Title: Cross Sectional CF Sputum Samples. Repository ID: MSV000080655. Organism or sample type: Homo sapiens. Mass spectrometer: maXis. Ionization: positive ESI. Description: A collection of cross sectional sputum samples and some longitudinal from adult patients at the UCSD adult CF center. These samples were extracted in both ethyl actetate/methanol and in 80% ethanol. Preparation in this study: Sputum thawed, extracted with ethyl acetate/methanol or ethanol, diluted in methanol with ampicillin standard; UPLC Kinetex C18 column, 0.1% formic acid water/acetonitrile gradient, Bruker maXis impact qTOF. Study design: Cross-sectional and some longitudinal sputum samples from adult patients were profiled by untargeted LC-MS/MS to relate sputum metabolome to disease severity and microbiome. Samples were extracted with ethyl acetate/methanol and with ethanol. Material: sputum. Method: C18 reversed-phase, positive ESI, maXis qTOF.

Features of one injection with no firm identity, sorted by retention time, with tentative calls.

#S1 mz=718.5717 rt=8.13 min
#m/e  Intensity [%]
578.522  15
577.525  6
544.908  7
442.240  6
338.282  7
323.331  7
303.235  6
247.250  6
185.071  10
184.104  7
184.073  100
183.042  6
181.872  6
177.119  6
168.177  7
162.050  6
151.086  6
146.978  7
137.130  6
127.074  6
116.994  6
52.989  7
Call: Probably PC O-32:1, C40H80NO7P, as [M+H]+.

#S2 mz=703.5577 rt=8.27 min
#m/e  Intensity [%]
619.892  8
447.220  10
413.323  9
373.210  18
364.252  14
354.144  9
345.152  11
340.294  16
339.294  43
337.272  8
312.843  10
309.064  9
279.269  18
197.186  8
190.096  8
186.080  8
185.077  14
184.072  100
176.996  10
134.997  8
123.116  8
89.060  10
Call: By mass alone: 123.116 C9H15+, 89.060 C4H9O2+. No confident formula. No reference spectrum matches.

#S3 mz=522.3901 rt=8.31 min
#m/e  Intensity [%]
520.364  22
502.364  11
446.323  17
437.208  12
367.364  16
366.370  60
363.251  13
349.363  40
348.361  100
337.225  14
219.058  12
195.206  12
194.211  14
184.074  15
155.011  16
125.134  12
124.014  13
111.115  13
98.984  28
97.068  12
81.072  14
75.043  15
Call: Tentative composition C27H57NO6P+.

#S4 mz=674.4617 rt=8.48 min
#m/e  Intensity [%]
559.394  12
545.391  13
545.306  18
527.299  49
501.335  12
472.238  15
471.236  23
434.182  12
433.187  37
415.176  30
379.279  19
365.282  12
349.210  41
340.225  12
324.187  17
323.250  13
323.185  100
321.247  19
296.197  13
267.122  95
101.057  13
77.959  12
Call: Tentative composition C39H64NO8+. This scan alone may not settle the call.

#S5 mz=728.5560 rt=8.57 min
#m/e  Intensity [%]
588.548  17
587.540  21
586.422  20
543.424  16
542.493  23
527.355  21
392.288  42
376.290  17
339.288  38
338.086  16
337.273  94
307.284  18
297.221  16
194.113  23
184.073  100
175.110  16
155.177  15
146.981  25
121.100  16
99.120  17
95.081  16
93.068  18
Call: Losses from the precursor: C2H8NO4P to 587.540. Tentative composition C41H79NO7P+.

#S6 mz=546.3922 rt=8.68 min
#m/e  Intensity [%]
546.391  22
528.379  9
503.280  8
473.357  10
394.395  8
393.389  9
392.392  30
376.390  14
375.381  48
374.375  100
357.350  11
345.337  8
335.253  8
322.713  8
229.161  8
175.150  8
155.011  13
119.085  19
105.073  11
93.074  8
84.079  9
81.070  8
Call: By mass alone: 119.085 C9H11+, 81.070 C6H9+. No confident formula. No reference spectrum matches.

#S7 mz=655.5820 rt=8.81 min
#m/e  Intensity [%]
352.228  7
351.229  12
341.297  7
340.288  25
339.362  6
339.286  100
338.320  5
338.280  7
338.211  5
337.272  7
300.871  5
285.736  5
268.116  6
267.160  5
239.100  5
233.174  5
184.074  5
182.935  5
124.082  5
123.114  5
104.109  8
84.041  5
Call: Tentative composition C38H80NaO6+. This scan alone may not settle the call.

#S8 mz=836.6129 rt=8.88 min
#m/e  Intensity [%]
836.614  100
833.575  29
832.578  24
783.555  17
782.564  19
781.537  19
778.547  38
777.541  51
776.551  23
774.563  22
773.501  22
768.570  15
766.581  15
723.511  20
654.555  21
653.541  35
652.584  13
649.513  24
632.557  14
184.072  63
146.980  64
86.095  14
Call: Losses from the precursor: C3H9N to 777.541. Tentative composition C48H87NO8P+.
